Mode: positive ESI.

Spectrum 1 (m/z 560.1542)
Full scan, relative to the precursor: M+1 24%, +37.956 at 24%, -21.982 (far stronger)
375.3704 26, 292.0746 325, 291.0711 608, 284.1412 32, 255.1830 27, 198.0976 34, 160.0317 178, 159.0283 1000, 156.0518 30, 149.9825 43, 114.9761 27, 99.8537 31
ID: Ion formula C20H24N8NaO10+; adduct and structure open. What was isolated is the M+1 isotope of that ion. Estimated probability 0.97. Elutes at 211 s. CE 35.

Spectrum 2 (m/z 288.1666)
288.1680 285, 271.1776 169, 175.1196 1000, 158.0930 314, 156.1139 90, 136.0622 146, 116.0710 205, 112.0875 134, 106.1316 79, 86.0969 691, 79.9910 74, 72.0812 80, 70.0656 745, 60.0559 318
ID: Ion formula probably C11H22N5O4+. Estimated probability 0.69. The spectrum may be mixed. Elutes at 374 s. CE 35.
Peak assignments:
70.0656: C4H8N+
72.0812: C4H10N+
86.0969: C5H12N+
112.0875: C5H10N3+
116.0710: C5H10NO2+
136.0622: C5H6N5+
156.1139: C7H14N3O+
158.0930: C6H12N3O2+
175.1196: C6H15N4O2+
288.1680: precursor
Candidates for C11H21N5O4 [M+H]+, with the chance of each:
Arginylhydroxyproline, N=C(N)NCCCC(N)C(=O)N1CC(O)CC1C(=O)O: 12%
other: 88%

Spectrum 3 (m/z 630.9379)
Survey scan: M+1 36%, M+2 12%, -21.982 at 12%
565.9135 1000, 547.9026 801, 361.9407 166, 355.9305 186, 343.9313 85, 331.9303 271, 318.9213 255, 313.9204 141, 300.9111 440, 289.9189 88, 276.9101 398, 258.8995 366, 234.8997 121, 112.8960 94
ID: Reads as inorganic or metal-containing ion. Estimated probability 0.80. Elutes at 335 s. CE 35.

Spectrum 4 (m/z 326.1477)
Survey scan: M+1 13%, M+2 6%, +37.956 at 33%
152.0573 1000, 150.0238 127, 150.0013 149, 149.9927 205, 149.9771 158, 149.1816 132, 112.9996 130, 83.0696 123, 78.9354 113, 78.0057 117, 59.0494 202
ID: Ion formula C13H25KN3O4+; adduct and structure open. Another ion of the same compound would help confirm this. Elutes at 179 s. CE 35.

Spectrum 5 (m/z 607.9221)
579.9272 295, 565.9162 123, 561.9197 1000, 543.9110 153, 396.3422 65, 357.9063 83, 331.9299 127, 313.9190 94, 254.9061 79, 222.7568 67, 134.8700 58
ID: Reads as inorganic or metal-containing ion. Estimated probability 0.65. The spectrum may be mixed. Elutes at 352 s. CE 35.

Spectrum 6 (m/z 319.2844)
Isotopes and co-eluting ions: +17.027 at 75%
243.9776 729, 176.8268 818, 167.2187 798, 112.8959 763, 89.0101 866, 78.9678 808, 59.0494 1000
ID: Ion formula C18H39O4+; adduct and structure open. A better scan would help confirm this. Much of the strong signal is not assigned to this ion. Elutes at 402 s. CE 35.

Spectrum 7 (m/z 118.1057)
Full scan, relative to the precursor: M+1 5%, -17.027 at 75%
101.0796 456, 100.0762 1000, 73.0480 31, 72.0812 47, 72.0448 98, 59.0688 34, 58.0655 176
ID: Likely formula C5H12N2O ([M+H]+, ion C5H13N2O+). What was isolated is the M+1 isotope of that ion. Estimated probability 0.91. Elutes at 405 s. CE 35.

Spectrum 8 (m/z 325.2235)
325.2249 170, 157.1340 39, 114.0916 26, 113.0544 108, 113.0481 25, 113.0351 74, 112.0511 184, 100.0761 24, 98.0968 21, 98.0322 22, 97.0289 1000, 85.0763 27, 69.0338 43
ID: Tentative formulas, best first: C16H29N4O3+ (score 0.88, explains 75%). Top candidate: [M+H]+ of C16H28N4O3. Under C16H29N4O3+: main product ions: 113.0351 C4H5N2O2+, 112.0511 C4H6N3O+, 97.0289 C5H5O2+, 69.0338 C4H5O+. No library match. The spectrum may be mixed. Elutes at 376 s. CE 35.

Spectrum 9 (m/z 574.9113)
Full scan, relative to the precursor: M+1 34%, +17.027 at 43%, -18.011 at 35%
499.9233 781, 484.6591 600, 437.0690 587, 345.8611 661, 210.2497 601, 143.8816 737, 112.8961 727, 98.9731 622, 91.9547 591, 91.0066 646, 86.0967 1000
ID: Reads as inorganic or metal-containing ion. Estimated probability 0.65. Elutes at 353 s. CE 35.

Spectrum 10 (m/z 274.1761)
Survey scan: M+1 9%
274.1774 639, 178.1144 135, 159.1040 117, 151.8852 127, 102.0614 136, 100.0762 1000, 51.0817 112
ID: Tentative formulas, best first: C12H24N3O4+ (score 0.12, explains 36%). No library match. Elutes at 358 s. CE 35.

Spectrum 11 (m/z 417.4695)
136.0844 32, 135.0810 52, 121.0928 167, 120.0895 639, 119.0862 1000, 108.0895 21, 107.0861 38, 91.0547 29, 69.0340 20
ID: No formula scored well. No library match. The spectrum may be mixed. Elutes at 72 s. CE 35.

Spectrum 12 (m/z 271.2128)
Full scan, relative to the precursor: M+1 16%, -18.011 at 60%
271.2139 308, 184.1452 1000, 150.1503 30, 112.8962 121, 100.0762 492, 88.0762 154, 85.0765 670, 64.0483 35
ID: Tentative formulas, best first: C13H27N4O2+ (score 0.82, explains 80%). Top candidate: [M+H]+ of C13H26N4O2. Under C13H27N4O2+: fragment formulas: 184.1452 C9H18N3O+, 100.0762 C5H10NO+, 88.0762 C4H10NO+, 85.0765 C4H9N2+. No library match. Elutes at 347 s. CE 35.

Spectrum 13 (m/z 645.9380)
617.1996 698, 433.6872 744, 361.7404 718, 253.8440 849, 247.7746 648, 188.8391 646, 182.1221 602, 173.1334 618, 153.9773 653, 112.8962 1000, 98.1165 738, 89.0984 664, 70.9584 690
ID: Reads as inorganic or metal-containing ion. Estimated probability 0.65. Elutes at 353 s. CE 35.

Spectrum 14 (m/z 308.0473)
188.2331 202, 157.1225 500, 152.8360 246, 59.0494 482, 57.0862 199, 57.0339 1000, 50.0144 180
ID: No formula scored well. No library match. The spectrum may be mixed. Elutes at 315 s. CE 35.

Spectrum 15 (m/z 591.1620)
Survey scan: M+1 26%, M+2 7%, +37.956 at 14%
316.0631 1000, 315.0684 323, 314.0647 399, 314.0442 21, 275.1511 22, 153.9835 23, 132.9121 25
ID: Tentative formulas, best first: C30H27N2O11+ (score 0.39, explains 72%); C31H31N2O6S2+ (score 0.08, explains 76%). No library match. Elutes at 182 s. CE 35.

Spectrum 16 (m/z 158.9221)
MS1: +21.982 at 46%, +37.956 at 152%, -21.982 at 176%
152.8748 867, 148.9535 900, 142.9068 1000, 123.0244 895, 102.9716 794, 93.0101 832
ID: Reads as inorganic or metal-containing ion. Estimated probability 0.65. Elutes at 409 s. CE 35.

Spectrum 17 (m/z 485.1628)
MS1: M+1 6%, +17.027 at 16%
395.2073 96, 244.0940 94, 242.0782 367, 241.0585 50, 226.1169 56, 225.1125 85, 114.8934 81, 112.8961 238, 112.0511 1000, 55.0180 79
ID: No formula scored well. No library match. Elutes at 257 s. CE 35.

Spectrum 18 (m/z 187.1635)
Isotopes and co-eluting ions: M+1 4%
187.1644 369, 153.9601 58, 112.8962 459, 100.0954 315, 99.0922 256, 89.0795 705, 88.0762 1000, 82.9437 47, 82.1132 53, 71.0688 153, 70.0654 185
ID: Ion formula probably C9H20N3O+. What was isolated is the M+1 isotope of that ion. Elutes at 319 s. CE 35.

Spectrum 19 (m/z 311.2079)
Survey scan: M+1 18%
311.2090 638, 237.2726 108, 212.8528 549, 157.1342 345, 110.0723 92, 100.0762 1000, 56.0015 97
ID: No formula scored well. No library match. Elutes at 420 s. CE 35.

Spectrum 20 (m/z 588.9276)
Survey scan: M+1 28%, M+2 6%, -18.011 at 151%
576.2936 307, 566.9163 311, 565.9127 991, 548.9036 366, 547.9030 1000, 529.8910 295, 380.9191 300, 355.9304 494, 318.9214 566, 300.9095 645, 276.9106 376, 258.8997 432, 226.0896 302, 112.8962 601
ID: Reads as inorganic or metal-containing ion. Estimated probability 0.65. Elutes at 352 s. CE 35.

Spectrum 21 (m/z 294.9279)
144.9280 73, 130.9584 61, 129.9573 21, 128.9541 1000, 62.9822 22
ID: Reads as inorganic or metal-containing ion. Estimated probability 0.65. Elutes at 431 s. CE 35.

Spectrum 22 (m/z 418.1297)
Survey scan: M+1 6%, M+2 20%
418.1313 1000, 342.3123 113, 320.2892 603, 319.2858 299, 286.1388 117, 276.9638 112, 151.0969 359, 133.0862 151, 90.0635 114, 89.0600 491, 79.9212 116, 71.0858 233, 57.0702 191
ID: No formula scored well. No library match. Elutes at 57 s. CE 35.

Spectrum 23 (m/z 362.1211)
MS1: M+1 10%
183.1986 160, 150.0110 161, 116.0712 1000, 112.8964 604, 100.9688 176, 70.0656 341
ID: No formula scored well. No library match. Elutes at 342 s. CE 35.

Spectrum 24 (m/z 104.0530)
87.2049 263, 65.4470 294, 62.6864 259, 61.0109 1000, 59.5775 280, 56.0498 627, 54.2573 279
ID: Likely formula C4H9NS ([M+H]+, ion C4H10NS+). Estimated probability 0.94. Elutes at 321 s. CE 35.
Peak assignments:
56.0498: C3H6N+
61.0109: C2H5S+
Candidates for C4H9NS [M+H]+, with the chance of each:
CSCCC=N (in silico): 17%
1-(methylsulfanylmethyl)aziridine, CSCN1CC1: 10%
N-(methylsulfanylmethyl)ethenamine, C=CNCSC: 5%
other: 68%

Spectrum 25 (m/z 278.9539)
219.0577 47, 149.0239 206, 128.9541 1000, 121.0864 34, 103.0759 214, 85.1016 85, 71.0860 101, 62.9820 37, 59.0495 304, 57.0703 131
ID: No formula scored well. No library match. The spectrum may be mixed. Elutes at 431 s. CE 35.

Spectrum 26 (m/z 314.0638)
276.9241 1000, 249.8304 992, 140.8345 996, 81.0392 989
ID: Ion formula probably C11H17KNO7+. Another ion of the same compound would help confirm this. Much of the strong signal is not assigned to this ion. The spectrum may be mixed. Elutes at 315 s. CE 35.

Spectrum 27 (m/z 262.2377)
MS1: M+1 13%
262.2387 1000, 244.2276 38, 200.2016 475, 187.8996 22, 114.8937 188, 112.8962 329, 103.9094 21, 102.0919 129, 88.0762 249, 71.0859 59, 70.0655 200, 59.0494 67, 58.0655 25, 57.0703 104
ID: [M+H]+ of C14H31NO3; best candidate, uncertain: 2-[2-(2-hydroxyethoxy)ethyl-octylamino]ethanol, CCCCCCCCN(CCO)CCOCCO. Estimated probability 0.68. Elutes at 88 s. CE 35.
Peak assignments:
57.0703: C4H9+
58.0655: C3H8N+
59.0494: C3H7O+
70.0655: C4H8N+
71.0859: C5H11+
88.0762: C4H10NO+
102.0919: C5H12NO+
200.2016: C12H26NO+
244.2276: C14H30NO2+
262.2387: precursor
Candidates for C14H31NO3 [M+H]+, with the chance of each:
2-[2-(2-hydroxyethoxy)ethyl-octylamino]ethanol, CCCCCCCCN(CCO)CCOCCO: 68%
other: 32%

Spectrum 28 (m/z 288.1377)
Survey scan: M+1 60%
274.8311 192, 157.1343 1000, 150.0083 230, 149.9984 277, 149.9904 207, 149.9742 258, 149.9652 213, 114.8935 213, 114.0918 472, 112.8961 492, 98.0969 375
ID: No formula scored well. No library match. Elutes at 332 s. CE 35.

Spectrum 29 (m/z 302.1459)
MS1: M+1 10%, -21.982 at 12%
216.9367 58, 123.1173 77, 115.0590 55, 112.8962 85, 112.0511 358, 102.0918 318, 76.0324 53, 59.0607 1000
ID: No formula scored well. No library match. Elutes at 259 s. CE 35.

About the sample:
Species: Vibrio cholerae
Instrument: Thermo Fusion Orbitrap
Sample: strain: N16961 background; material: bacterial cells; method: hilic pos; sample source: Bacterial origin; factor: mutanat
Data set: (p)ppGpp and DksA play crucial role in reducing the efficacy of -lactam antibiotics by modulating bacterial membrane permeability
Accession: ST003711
